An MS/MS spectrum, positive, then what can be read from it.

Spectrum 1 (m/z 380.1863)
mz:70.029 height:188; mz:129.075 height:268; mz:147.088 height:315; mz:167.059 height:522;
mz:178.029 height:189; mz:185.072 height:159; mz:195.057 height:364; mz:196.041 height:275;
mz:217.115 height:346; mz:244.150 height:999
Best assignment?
Small ions: 70.029 C3H4NO+. Retention 2.4 min.

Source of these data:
Sample origin: Staphylococcus sp.
Acquired on: impact HD
Extract: SPE HLB, 100% MeOH elution
Medium: TSB
Material: culture extract of skin isolate
Setting: human skin isolate
Title: Human Skin Microbiome Isolates
Repository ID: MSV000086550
